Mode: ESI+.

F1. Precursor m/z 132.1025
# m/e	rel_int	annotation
83.9965	5
84.9954	4
86.0966	100	C5H12N+ (CH2O2 lost)
87.1005	3
88.0034	4
88.0238	4
89.9537	4
92.9042	5
97.0092	9
98.0071	4
99.9479	2
101.9472	3
109.0152	4
111.0197	5
113.9643	5
114.9684	2
115.9647	7
132.1033	27	precursor
Assignment: Tentatively Leucine, CC(C)CC(N)C(=O)O or a related isomer (C6H13NO2, [M+H]+). It comes off at 361 s.
Possible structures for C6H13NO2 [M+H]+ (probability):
- Leucine, CC(C)CC(N)C(=O)O, p=0.51
- Isoleucine, CCC(C)C(N)C(=O)O, p=0.07
- none of these, p=0.42

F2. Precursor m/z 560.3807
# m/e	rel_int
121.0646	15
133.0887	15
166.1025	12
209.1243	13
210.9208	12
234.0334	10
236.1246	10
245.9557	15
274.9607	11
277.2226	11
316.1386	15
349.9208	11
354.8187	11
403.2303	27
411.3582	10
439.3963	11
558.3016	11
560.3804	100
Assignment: Tentative composition C29H54NO9+. The call may need more than this one scan. It comes off at 362 s.

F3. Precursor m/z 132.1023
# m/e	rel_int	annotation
86.0967	100	C5H12N+ (CH2O2 lost)
86.1174	5
87.1016	10
88.0028	7
90.0014	6
92.9034	5
97.0101	9
98.0070	5
106.0155	10
112.0152	3
113.0567	3
115.9626	5
117.9345	4
118.0327	5
118.9682	4
120.0127	4
126.9573	3
132.1008	23	precursor
Assignment: Ion C6H14NO2+, likely [M+H]+ of C6H13NO2; structure open. This scan alone may not settle the call. It comes off at 365 s.
Possible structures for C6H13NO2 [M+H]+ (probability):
- Leucine, CC(C)CC(N)C(=O)O, p=0.12
- Isoleucine, CCC(C)C(N)C(=O)O, p=0.06
- Norleucine, CCCCC(N)C(=O)O, p=0.04
- none of these, p=0.78

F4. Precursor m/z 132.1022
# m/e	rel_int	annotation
86.0965	100	C5H12N+ (CH2O2 lost)
87.1006	13
88.0026	7
89.0014	10
97.0098	8
98.0055	6
100.0121	4
102.0672	5
109.0484	5
111.0141	6
112.0236	6
115.9620	15
116.0019	3
121.0233	5
126.9607	4
132.1014	52	precursor
Assignment: Tentatively Leucine, CC(C)CC(N)C(=O)O or a related isomer (C6H13NO2, [M+H]+). Likely class: Carboxylic acids and derivatives. It comes off at 367 s.
Possible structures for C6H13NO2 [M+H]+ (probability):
- Leucine, CC(C)CC(N)C(=O)O, p=0.51
- Isoleucine, CCC(C)C(N)C(=O)O, p=0.06
- none of these, p=0.43

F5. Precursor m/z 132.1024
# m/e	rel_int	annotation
81.0033	8
86.0963	100	C5H12N+ (CH2O2 lost)
87.0988	4
88.0257	9
88.9991	9
90.0005	5
92.9024	5
96.9361	6
97.0128	9
97.9882	6
98.0062	5
113.9631	10
115.9648	24
126.9548	3
132.1044	29
Assignment: Tentatively Leucine, CC(C)CC(N)C(=O)O or a related isomer (C6H13NO2, [M+H]+). It comes off at 368 s.
Possible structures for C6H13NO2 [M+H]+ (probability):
- Leucine, CC(C)CC(N)C(=O)O, p=0.51
- Isoleucine, CCC(C)C(N)C(=O)O, p=0.07
- none of these, p=0.42

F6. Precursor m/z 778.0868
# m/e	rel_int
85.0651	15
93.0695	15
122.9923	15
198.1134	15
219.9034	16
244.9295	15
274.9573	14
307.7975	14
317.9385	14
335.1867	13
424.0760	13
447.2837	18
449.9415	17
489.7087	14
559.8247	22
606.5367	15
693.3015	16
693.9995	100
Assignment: By mass alone: 93.0695 C7H9+, 85.0651 C5H9O+. Formula: undetermined. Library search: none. It comes off at 369 s.

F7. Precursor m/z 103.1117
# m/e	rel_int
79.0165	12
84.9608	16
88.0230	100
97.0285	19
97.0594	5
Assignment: The ion is C6H15O+. This scan alone may not settle the call. Some main peaks are unassigned, so the spectrum may be mixed. It comes off at 371 s.

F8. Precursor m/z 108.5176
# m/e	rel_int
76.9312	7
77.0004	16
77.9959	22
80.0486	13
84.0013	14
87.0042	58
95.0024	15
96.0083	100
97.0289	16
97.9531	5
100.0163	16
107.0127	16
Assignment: Formula: undetermined. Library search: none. It comes off at 374 s.

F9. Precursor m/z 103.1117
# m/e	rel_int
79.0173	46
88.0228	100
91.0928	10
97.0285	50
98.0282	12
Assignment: Ion C6H15O+, likely [M+H]+ of C6H14O; structure open. Some main peaks are unassigned, so the spectrum may be mixed. It comes off at 380 s.

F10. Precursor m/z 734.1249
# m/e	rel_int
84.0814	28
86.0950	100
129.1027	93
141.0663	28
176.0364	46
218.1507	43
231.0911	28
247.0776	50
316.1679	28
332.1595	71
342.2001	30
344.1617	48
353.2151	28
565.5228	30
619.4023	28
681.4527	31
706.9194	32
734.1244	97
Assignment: By mass alone: 141.0663 C6H9N2O2+, 129.1027 C6H13N2O+, 84.0814 C5H10N+. Commonly read as 84.0814 (lysine or pipecolate immonium), though other structures fit. Formula: undetermined. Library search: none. It comes off at 380 s.

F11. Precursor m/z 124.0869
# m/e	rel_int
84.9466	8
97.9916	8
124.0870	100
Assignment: Tentative composition C6H10N3+. This scan alone may not settle the call. It comes off at 382 s.

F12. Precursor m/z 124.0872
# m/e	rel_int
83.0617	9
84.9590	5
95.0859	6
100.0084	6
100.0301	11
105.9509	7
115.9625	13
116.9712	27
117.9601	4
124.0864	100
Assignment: Tentative composition C6H10N3+. This scan alone may not settle the call. It comes off at 383 s.

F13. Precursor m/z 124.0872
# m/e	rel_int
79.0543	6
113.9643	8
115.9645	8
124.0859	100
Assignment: Ion C6H10N3+, likely [M+H]+ of C6H9N3; structure open. It comes off at 390 s.

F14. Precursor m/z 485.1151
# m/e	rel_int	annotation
75.0565	6	C2H7N2O+
76.0273	5
91.0583	8	C4H11S+
130.0358	5
184.8416	5
189.0211	5
189.0493	6
223.0648	8
225.0371	7
227.0289	7
285.0305	5
346.8545	6
358.8131	5
361.1635	5
373.2389	5
421.8937	5
482.7919	5
485.1155	100	precursor
Assignment: Tentative composition C23H21F3N2NaO3S+. Another ion of the same compound would help confirm this. It comes off at 393 s.

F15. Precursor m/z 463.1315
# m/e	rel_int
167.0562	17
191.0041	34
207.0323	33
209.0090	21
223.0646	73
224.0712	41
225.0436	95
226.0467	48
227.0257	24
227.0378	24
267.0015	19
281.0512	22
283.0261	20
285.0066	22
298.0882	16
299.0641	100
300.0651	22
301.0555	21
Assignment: Formula: undetermined. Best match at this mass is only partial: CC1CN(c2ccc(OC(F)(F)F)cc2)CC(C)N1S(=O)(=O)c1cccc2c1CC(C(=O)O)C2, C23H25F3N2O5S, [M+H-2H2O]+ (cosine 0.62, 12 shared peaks). It comes off at 394 s.

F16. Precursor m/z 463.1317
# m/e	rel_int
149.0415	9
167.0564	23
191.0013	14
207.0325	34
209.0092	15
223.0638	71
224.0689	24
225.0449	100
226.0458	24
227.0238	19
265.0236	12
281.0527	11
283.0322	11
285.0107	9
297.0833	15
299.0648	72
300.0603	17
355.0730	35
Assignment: Formula: undetermined. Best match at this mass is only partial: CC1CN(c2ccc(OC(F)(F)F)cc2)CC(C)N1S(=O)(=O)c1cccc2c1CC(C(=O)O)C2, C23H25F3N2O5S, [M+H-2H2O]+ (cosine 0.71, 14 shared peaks). It comes off at 394 s.

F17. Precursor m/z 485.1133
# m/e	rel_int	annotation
101.0583	4
171.0157	6
175.0516	5
210.0152	5
224.0598	4
225.0441	6
225.0641	4
226.0412	9
227.0400	8
284.0333	10
287.0076	6
289.1599	5	C21H21O+
299.0682	7
301.0670	6
357.0279	4	C16H9F3N2NaOS+
429.2226	6
441.7634	4
485.1150	100	precursor
Assignment: Tentative composition C23H21F3N2NaO3S+. Another ion of the same compound would help confirm this. It comes off at 394 s.

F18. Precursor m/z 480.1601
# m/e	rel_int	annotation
89.0581	8
167.0594	9
190.9983	16
196.9785	7
207.0320	17
209.0165	12
223.0642	58
224.0595	16
225.0437	100
226.0435	27
269.9782	9
281.0638	8
283.0317	10
297.0840	26
299.0626	58	C16H9F2N2O2+
300.0648	14
355.0691	14	C19H14FNO3S+•
477.2837	11
Assignment: Tentative composition C23H25F3N3O3S+. Another ion of the same compound would help confirm this. It comes off at 395 s.

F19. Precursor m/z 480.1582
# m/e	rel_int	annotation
149.0480	8
167.0531	16
169.0576	8	C8H7F2N2+
191.0062	10
207.0319	25
209.0123	24
223.0401	7
223.0670	33	C14H8FN2+
224.0647	10
225.0436	100
226.0433	20
256.9495	8
266.9988	7
285.0320	7
297.0877	21
299.0632	38
301.0569	10
355.0623	11
Assignment: Tentative composition C23H25F3N3O3S+. Another ion of the same compound would help confirm this. It comes off at 396 s.

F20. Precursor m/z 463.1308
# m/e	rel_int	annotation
91.0567	12
167.0535	37
192.0037	11
207.0312	50	C5H10F3O3S+
209.0137	13	C9H7NO3S+•
223.0639	49
224.0644	19
225.0436	79
226.0495	41
227.0287	20
248.9893	15
281.0454	18
283.0305	25
297.0863	22
299.0636	100
300.0585	15
301.0519	14	C14H12F3O2S+
355.0708	16
Assignment: Tentative composition C23H22F3N2O3S+. It comes off at 396 s.

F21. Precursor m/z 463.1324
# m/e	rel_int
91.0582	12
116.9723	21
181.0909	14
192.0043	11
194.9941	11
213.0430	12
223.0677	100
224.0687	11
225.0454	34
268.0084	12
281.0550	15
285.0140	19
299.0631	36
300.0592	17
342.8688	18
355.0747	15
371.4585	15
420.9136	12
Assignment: Formula: undetermined. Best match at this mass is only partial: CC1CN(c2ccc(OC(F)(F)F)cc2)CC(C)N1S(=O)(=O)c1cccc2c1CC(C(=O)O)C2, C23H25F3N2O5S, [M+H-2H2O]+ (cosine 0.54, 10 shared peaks). It comes off at 397 s.

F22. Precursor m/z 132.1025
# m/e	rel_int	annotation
86.0960	100	C5H12N+ (CH2O2 lost)
87.1025	12
88.0037	14
97.0116	20
100.0656	4
102.9445	5
107.0159	9
109.0176	10
115.0362	4
115.9654	11
116.9718	8
130.0635	7
132.1003	38
Assignment: Ion C6H14NO2+, likely [M+H]+ of C6H13NO2; structure open. This scan alone may not settle the call. It comes off at 398 s.
Possible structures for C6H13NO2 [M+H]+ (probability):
- Leucine, CC(C)CC(N)C(=O)O, p=0.47
- Isoleucine, CCC(C)C(N)C(=O)O, p=0.06
- none of these, p=0.47

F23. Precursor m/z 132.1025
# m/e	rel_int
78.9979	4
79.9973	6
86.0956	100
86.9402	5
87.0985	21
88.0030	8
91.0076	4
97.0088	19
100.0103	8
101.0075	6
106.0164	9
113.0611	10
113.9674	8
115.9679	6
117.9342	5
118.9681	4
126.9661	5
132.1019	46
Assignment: The ion is C6H14NO2+. This scan alone may not settle the call. It comes off at 400 s.

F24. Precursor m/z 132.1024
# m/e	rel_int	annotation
86.0588	4
86.0968	100	C5H12N+ (CH2O2 lost)
87.0430	2
88.9995	3
89.9090	3
90.0477	4
97.0107	22
97.0650	3
98.0033	7
106.0162	4
107.0132	8
115.9644	10
118.0225	3
127.9678	4
132.1022	33	precursor
Assignment: Tentatively Leucine, CC(C)CC(N)C(=O)O or a related isomer (C6H13NO2, [M+H]+). It comes off at 401 s.
Possible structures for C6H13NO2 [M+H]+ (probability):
- Leucine, CC(C)CC(N)C(=O)O, p=0.51
- Isoleucine, CCC(C)C(N)C(=O)O, p=0.07
- none of these, p=0.42

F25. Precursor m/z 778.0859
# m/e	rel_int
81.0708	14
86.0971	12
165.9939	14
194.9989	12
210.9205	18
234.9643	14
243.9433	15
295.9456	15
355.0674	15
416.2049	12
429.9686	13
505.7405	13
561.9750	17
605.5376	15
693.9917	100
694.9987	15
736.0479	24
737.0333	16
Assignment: By mass alone: 86.0971 C5H12N+, 81.0708 C6H9+. Formula: undetermined. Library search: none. It comes off at 401 s.

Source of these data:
Acquired on: maXis
Run details: run type: blank
Dataset: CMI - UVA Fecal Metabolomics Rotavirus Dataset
